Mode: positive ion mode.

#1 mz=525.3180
95.0858 7 C7H11+
104.1094 13
184.0714 16
338.2061 7
353.3073 100 C22H41O3+
354.3042 17
464.5147 7
489.2983 15 C25H46O7P+
492.6895 7
507.3156 25
-> Ion formula probably C25H50O9P+. Confidence 0.58. Observed at 9.1 min.

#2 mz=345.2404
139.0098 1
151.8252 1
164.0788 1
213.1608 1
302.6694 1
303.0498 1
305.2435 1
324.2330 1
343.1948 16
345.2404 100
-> Composition C20H34NaO3+; not identified further. Another ion of the same compound would help confirm this. Observed at 9.8 min.

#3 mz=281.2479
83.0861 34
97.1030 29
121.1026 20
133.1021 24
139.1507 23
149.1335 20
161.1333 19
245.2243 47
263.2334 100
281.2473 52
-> Composition C18H33O2+; not identified further. Observed at 9.8 min.

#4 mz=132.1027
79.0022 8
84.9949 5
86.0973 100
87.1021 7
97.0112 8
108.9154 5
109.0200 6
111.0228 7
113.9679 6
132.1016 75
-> Precursor loses CH2O2 to 86.0973. Small ions: 86.0973 C5H12N+. Often a marker: 86.0973 (leucine or isoleucine immonium); isomers are possible. No confident formula. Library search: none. Observed at 9.2 min.

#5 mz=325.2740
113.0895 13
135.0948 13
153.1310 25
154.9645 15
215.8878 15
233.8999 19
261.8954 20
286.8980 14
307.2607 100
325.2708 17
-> Ion formula probably C20H37O3+. A better scan would help confirm this. Some main peaks are unassigned, so the spectrum may be mixed. Observed at 9.3 min.

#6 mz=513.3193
142.0266 22 C6H6O4+•
341.3053 100 C21H41O3+
342.3077 21
369.3453 11
370.3527 4
421.2744 5 C21H42O6P+
477.2976 12 C24H46O7P+
478.3037 3
495.3111 10 C24H48O8P+
510.3636 9
-> A weak lead: LPG 18:0, C24H49O9P, [M+H]+. Confidence 0.65. Observed at 9.3 min.

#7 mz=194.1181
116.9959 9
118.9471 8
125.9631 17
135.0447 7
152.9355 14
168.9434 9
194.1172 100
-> Ion formula probably C11H16NO2+. A better scan would help confirm this. Observed at 9.6 min.

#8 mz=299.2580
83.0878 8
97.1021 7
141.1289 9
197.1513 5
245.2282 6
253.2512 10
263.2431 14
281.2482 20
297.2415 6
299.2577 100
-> Composition C18H35O3+; not identified further. A better scan would help confirm this. Observed at 8.8 min.

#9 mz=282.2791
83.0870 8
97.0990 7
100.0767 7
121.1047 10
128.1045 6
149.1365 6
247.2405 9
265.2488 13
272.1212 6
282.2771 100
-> Small ions: 100.0767 C5H10NO+. No confident formula. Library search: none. Observed at 9.6 min.

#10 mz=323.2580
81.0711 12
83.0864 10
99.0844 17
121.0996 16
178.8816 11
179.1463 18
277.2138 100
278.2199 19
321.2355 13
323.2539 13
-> Likely formula C20H34O3 ([M+H]+, ion C20H35O3+). Observed at 9.7 min.

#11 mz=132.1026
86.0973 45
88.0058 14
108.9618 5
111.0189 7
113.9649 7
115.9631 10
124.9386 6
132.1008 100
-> Precursor loses CH2O2 to 86.0973. Small ions: 86.0973 C5H12N+. Often a marker: 86.0973 (leucine or isoleucine immonium); isomers are possible. No confident formula. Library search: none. Observed at 9.7 min.

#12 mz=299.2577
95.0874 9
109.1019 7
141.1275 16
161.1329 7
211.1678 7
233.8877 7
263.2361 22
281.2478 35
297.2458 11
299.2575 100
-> Composition C18H35O3+; not identified further. Observed at 8.8 min.

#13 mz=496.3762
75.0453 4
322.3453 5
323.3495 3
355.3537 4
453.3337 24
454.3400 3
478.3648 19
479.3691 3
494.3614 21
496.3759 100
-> Composition C25H55NO6P+; not identified further. Observed at 9.6 min.

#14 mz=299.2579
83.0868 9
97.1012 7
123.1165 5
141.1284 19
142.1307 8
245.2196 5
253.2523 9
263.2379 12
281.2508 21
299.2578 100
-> Composition C18H35O3+; not identified further. Observed at 8.8 min.

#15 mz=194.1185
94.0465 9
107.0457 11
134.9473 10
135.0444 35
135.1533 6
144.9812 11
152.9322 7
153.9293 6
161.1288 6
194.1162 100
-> Precursor loses C3H9N to 135.0444. No confident formula. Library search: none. Observed at 9.5 min.

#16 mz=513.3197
142.0266 25 C6H6O4+•
155.0102 11 C3H8O5P+
341.3050 100 C21H41O3+
342.3069 16
343.3100 4
369.3455 15
370.3544 4
477.2964 15
495.3118 7
510.3583 7
-> A weak lead: LPG 18:0, C24H49O9P, [M+H]+. Confidence 0.64. Observed at 9.3 min.

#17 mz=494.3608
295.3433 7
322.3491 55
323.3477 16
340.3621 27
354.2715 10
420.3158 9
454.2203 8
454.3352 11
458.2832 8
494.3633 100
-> A weak lead: LPE O-20:1, C25H52NO6P, [M+H]+. Observed at 9.6 min.

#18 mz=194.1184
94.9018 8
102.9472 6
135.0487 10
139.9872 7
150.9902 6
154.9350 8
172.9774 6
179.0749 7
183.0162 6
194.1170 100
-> Ion formula probably C11H16NO2+. A better scan would help confirm this. Observed at 9.0 min.

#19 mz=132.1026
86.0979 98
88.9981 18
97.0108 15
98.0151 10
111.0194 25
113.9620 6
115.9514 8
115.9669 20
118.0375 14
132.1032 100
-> Ion formula probably C6H14NO2+. A better scan would help confirm this. Observed at 9.1 min.

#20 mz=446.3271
91.0537 5 C7H7+
123.0412 4
136.0762 26 C8H10NO+
165.0540 27
182.0819 100 C9H12NO3+
183.0818 12 C13H11O+
400.3192 5
443.3338 6
444.3570 6
446.3276 41
-> Composition C27H44NO4+; not identified further. Class: Carboxylic acids and derivatives. A better scan would help confirm this. Confidence 0.95. Observed at 9.4 min.

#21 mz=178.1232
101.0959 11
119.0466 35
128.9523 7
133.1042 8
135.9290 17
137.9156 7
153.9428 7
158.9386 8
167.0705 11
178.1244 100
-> Composition C11H16NO+; not identified further. A better scan would help confirm this. Observed at 9.2 min.

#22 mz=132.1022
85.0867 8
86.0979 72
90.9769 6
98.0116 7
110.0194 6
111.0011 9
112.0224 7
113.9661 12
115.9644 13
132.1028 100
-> Composition C6H14NO2+; not identified further. A better scan would help confirm this. Observed at 9.2 min.

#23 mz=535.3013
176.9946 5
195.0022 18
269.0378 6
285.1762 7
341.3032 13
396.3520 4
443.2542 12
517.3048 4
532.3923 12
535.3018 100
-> Ion formula probably C24H49NaO9P+. Observed at 9.3 min.

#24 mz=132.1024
86.0974 100 C5H12N+
97.0094 30
101.0086 9
118.9617 6
121.0216 14
121.9670 5
132.1039 36
-> Tentatively Leucine, CC(C)CC(N)C(=O)O or a related isomer (C6H13NO2, [M+H]+). Confidence 0.50. Observed at 9.7 min.
Structure candidates for C6H13NO2 [M+H]+, most likely first: Leucine, CC(C)CC(N)C(=O)O, p=50%; Isoleucine, CCC(C)C(N)C(=O)O, p=7%; other, p=43%

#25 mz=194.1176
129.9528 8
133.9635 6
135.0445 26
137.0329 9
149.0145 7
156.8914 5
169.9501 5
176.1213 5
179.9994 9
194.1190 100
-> Ion formula probably C11H16NO2+. Observed at 8.8 min.

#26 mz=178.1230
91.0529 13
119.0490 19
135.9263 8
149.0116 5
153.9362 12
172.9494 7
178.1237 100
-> Ion formula probably C11H16NO+. A better scan would help confirm this. Observed at 9.2 min.

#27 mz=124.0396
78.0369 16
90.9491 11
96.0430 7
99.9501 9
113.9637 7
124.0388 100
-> Composition C6H6NO2+; not identified further. Observed at 8.9 min.

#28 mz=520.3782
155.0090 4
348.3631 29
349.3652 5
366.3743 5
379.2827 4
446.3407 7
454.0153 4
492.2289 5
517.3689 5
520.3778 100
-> Ion formula probably C27H55NO6P+. A better scan would help confirm this. Observed at 9.7 min.

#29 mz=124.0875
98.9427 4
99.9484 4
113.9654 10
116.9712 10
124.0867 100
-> Ion formula probably C6H10N3+. A better scan would help confirm this. Observed at 9.4 min.

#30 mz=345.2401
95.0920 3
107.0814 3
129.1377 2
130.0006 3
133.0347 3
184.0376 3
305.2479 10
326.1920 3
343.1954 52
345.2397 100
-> Ion formula probably C20H34NaO3+. Another ion of the same compound would help confirm this. Observed at 9.8 min.

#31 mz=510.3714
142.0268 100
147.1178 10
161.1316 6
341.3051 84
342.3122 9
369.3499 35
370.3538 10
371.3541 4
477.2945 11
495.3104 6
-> Composition C29H53NO4P+; not identified further. A better scan would help confirm this. Observed at 9.3 min.

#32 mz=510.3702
135.1170 7 C10H15+
142.0266 100 C2H9NO4P+
147.1161 5
155.0106 10
243.2123 8 C18H27+
341.3089 48 C24H39N+•
369.3495 41
370.3560 8
477.2916 10
495.3015 6
-> [M+H]+ of C29H52NO4P; probably CC(C)CCCC(C)C1CCC2C3CC=C4CC(OP(=O)(O)OCCN)CCC4(C)C3CCC12C or a near isomer. Class: Steroids and steroid derivatives. A better scan would help confirm this. Confidence 0.70. Observed at 9.2 min.
Structure candidates, most likely first: CC(C)CCCC(C)C1CCC2C3CC=C4CC(OP(=O)(O)OCCN)CCC4(C)C3CCC12C as [M+H]+, p=19%; CC(C)CCCC(C)C1CCC2C3CC=C4CC(OP5(=O)OCCO5)CCC4(C)C3CCC12C as [M+NH4]+, p=4%; other, p=77%

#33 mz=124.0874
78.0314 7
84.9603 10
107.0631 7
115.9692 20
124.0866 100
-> Ion formula probably C6H10N3+. A better scan would help confirm this. Observed at 9.4 min.

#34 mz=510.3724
142.0264 100 C2H9NO4P+
175.1484 10 C13H19+
207.1777 7
257.2271 7 C19H29+
341.3067 36
342.3096 9
369.3527 51 C27H45+
370.3542 17
477.2972 6
496.3195 7
-> Tentatively CC(C)CCCC(C)C1CCC2C3CC=C4CC(OP(=O)(O)OCCN)CCC4(C)C3CCC12C or a related isomer (C29H52NO4P, [M+H]+). Class: Steroids and steroid derivatives. Confidence 0.58. Observed at 9.2 min.
Structure candidates for C29H52NO4P [M+H]+, most likely first: CC(C)CCCC(C)C1CCC2C3CC=C4CC(OP(=O)(O)OCCN)CCC4(C)C3CCC12C, p=15%; other, p=85%

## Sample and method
Organism or sample type: Mus musculus
Instrument: maXis
Study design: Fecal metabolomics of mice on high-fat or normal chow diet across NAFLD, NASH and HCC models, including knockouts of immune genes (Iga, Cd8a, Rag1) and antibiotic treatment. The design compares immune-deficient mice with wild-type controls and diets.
Run details: time: 11 months; antibiotics: none; treatment: high-fat diet; health: NASH, obesity, HCC; material: feces; genotype: wild type; method: reverse phase C18, ESI positive, maXis Impact HD; extract: ethanol-water (9:1); strain: C57Bl/6
Data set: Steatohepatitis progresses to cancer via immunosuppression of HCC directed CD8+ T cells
